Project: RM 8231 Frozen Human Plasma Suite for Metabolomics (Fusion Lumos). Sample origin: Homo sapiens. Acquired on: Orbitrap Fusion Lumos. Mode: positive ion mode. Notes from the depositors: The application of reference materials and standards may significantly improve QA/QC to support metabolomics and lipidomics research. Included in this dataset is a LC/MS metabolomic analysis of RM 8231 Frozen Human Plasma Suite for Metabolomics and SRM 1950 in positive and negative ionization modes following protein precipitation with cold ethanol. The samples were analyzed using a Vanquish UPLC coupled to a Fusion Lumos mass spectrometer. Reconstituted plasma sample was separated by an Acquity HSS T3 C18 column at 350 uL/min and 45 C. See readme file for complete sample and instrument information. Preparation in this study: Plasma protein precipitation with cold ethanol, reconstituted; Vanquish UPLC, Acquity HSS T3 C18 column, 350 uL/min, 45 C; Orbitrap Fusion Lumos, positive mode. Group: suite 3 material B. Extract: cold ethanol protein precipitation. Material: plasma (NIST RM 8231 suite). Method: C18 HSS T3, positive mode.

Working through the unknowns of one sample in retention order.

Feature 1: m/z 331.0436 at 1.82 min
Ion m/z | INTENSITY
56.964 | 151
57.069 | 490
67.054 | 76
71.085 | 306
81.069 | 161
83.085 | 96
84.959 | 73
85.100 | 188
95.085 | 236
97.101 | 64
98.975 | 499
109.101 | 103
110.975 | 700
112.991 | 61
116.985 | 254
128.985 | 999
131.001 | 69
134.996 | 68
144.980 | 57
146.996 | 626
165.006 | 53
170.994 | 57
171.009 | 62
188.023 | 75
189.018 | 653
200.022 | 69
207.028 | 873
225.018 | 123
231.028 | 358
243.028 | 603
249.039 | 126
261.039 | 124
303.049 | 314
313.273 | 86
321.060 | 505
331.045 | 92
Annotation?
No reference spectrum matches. No formula scored well. By mass alone: 109.101 C8H13+, 97.101 C7H13+, 95.085 C7H11+, 85.100 C6H13+, 83.085 C6H11+, 81.069 C6H9+, 71.085 C5H11+, 67.054 C5H7+, 57.069 C4H9+.

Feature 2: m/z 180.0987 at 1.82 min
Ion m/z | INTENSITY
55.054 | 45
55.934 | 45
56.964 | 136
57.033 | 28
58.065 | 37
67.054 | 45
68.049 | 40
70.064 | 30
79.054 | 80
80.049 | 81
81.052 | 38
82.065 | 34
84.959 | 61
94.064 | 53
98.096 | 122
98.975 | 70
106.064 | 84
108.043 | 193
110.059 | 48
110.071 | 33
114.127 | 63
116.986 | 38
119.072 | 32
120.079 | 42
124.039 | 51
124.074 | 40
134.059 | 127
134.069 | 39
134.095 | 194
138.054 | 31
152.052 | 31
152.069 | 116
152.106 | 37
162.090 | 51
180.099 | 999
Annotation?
Best ion formula, uncertain: C8H15NNaO2+. Another ion of the same compound would help confirm this.

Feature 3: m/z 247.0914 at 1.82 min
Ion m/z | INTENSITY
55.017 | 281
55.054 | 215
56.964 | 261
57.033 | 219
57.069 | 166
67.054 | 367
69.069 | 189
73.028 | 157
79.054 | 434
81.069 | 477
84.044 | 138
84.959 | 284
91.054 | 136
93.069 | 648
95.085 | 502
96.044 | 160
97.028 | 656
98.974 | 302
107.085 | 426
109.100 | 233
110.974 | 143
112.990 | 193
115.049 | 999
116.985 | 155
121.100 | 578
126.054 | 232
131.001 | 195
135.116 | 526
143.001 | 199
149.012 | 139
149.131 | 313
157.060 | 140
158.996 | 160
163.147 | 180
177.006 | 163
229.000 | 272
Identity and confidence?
Likely 5,6-Dihydrouridine, O=C1CCN(C2OC(CO)C(O)C2O)C(=O)N1 (C9H14N2O6, [M+H]+). Confidence 0.75.
Peak formulas, by exact mass: 157.060 C6H9N2O3+ (loss of C3H6O3); 126.054 C6H8NO2+; 115.049 C4H7N2O2+ from *N1CCC(=O)NC1=O; 109.100 C8H13+; 107.085 C8H11+; 97.028 C5H5O2+; 96.044 C5H6NO+; 95.085 C7H11+; 93.069 C7H9+; 91.054 C7H7+; 84.044 C4H6NO+; 81.069 C6H9+; 79.054 C6H7+; 73.028 C3H5O2+; 69.069 C5H9+; 67.054 C5H7+; 57.069 C4H9+; 57.033 C3H5O+; 55.054 C4H7+; 55.017 C3H3O+
Possible structures for C9H14N2O6 [M+H]+ (probability): 5,6-Dihydrouridine, O=C1CCN(C2OC(CO)C(O)C2O)C(=O)N1 (75%); O=C1NCC(C2OC(CO)C(O)C2O)C(=O)N1 (3%); something else (22%)

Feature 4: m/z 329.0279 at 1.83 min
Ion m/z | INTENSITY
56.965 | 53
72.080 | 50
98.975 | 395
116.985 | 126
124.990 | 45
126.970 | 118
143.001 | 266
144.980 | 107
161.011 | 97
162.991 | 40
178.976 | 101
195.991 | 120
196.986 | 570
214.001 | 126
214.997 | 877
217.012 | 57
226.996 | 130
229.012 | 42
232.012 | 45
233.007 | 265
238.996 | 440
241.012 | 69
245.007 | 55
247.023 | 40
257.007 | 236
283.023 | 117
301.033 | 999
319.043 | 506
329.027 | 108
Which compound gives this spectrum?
Reads as metal adduct ion. Confidence 0.74.

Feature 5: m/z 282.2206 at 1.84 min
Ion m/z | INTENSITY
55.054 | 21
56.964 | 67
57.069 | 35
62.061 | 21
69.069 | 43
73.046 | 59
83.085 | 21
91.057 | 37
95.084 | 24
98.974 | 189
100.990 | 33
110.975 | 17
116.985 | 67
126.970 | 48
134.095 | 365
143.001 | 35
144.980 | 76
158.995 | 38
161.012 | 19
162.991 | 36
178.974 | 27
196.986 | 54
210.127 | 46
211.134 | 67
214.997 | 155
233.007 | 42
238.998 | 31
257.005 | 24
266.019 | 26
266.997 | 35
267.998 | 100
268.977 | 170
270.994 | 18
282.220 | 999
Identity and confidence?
Best ion formula, uncertain: C20H28N+.

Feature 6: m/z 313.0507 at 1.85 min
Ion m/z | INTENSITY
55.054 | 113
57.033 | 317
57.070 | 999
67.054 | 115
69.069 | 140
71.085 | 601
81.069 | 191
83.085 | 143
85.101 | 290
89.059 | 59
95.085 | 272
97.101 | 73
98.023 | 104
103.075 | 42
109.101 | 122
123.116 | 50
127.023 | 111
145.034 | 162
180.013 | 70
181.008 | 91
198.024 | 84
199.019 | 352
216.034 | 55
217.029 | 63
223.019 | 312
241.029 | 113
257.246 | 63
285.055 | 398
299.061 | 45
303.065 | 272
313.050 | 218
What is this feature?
Best ion formula, uncertain: C12H14ClN4O2S+. The call may need more than this one scan. Confidence 0.66.
Peak formulas, by exact mass: 313.050 precursor; 285.055 C11H14ClN4OS+ (loss of CO); 241.029 C9H10ClN4S+ (loss of C3H4O2); 216.034 C8H11ClN3S+ (loss of C4H3NO2); 109.101 C8H13+; 103.075 C5H11O2+; 98.023 C4H4NO2+; 95.085 C7H11+; 83.085 C6H11+; 81.069 C6H9+; 71.085 C5H11+; 69.069 C5H9+; 67.054 C5H7+; 57.070 C4H9+; 57.033 C3H5O+; 55.054 C4H7+
Possible structures for C12H13ClN4O2S [M+H]+ (probability): Cc1cc(C)nc(NS(=O)(=O)c2ccc(N)c(Cl)c2)n1 (39%); Cc1cc(C)nc(NS(=O)(=O)c2ccc(N)cc2Cl)n1 (3%); something else (58%)

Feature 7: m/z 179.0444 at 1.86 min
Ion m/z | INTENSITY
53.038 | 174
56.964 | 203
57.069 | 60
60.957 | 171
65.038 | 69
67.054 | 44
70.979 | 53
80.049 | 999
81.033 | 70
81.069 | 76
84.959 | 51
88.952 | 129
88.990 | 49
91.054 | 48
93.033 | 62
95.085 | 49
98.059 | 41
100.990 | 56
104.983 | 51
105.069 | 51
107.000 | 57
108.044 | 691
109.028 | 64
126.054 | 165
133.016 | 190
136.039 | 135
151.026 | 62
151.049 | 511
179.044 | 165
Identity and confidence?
Best ion formula, uncertain: C8H7N2O3+. Confidence 0.78.
Peak formulas, by exact mass: 179.044 precursor; 151.049 C7H7N2O2+ (loss of CO); 136.039 C7H6NO2+ (loss of HNCO); 109.028 C6H5O2+ (loss of C2H2N2O); 108.044 C6H6NO+ (loss of C2HNO2); 93.033 C6H5O+ (loss of C2H2N2O2); 91.054 C7H7+ (loss of CN2O3); 81.033 C5H5O+ (loss of C3H2N2O2); 80.049 C5H6N+ (loss of C3HNO3); 67.054 C5H7+; 65.038 C5H5+; 53.038 C4H5+
Possible structures for C8H8N2O4 [M+H-H2O]+ (probability): 4-(2,4-dioxo-1H-pyrimidin-5-yl)but-3-enoic acid, O=C(O)CC=Cc1c[nH]c(=O)[nH]c1=O (10%); something else (90%)

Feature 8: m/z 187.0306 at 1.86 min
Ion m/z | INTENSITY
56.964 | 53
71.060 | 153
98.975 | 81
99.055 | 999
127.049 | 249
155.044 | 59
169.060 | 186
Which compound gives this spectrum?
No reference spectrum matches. No formula scored well.

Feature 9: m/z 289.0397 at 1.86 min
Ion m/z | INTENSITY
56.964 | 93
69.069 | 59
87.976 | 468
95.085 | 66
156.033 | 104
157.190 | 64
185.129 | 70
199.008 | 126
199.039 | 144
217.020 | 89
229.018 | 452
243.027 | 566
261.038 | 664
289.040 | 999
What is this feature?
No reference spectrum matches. No formula scored well. Precursor loses C2H4O2 to 229.018. By mass alone: 69.069 C5H9+.

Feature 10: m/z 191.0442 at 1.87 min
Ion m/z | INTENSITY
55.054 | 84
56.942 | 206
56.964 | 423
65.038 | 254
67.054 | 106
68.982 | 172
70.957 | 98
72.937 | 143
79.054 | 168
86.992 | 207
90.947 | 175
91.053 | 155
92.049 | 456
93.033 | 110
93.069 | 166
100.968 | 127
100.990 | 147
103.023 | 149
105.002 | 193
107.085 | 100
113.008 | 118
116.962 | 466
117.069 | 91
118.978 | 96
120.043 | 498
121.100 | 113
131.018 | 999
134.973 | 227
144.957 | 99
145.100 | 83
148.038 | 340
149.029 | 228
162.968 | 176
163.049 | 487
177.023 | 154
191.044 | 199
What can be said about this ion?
Best ion formula, uncertain: C9H7N2O3+. Much of the strong signal is not assigned to this ion.

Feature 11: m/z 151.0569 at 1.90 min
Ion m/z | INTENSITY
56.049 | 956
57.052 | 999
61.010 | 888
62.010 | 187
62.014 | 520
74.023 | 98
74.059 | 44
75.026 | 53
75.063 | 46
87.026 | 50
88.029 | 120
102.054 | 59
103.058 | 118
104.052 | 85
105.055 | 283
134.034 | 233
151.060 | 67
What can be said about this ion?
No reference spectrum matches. No formula scored well. By mass alone: 74.023 C2H4NO2+, 56.049 C3H6N+.

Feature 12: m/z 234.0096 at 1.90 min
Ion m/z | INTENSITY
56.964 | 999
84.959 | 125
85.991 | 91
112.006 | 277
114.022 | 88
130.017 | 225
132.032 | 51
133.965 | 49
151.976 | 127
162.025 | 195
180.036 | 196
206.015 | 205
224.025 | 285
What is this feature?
Probably not a sample metabolite as such: calcium adduct ion, CaC6H12NO4S+. Confidence 0.64.

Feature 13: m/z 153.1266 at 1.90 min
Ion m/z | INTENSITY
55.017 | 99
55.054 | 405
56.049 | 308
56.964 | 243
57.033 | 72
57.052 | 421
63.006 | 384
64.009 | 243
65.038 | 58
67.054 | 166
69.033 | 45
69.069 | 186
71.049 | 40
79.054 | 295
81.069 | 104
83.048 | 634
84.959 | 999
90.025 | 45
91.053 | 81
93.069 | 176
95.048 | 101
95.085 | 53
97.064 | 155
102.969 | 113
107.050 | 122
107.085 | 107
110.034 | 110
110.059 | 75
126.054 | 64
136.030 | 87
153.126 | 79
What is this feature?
Best ion formula, uncertain: C10H17O+. Much of the strong signal is not assigned to this ion.

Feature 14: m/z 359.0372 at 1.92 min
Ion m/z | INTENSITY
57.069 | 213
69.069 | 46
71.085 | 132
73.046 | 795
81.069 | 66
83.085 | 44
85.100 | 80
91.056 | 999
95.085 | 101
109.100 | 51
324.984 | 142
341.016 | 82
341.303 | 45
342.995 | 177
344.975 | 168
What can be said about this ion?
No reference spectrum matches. No formula scored well. By mass alone: 109.100 C8H13+, 95.085 C7H11+, 85.100 C6H13+, 81.069 C6H9+, 71.085 C5H11+, 57.069 C4H9+.

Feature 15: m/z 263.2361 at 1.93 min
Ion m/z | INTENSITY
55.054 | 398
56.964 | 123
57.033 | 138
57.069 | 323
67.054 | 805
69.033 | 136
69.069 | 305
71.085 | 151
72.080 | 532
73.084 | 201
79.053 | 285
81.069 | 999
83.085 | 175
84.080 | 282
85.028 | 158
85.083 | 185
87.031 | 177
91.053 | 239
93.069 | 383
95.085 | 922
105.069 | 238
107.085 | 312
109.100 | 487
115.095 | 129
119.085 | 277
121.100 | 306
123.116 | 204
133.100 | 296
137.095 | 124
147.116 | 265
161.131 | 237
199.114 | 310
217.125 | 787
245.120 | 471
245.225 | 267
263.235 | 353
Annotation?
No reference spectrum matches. No formula scored well. Precursor loses H2O to 245.225. By mass alone: 161.131 C12H17+, 147.116 C11H15+, 137.095 C9H13O+, 133.100 C10H13+, 123.116 C9H15+, 121.100 C9H13+, 119.085 C9H11+, 109.100 C8H13+, 107.085 C8H11+, 105.069 C8H9+, 95.085 C7H11+, 93.069 C7H9+, 91.053 C7H7+, 83.085 C6H11+, 81.069 C6H9+, 79.053 C6H7+, 71.085 C5H11+, 69.069 C5H9+, 69.033 C4H5O+, 67.054 C5H7+, 57.069 C4H9+, 57.033 C3H5O+, 55.054 C4H7+.

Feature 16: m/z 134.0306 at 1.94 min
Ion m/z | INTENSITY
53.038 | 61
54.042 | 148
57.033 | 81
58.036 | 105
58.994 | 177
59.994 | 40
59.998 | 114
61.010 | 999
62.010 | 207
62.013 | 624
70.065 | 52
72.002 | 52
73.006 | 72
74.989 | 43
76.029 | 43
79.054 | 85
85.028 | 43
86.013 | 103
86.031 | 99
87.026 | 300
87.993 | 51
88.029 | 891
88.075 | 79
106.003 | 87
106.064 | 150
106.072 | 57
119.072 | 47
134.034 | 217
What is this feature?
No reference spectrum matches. No formula scored well. By mass alone: 57.033 C3H5O+.
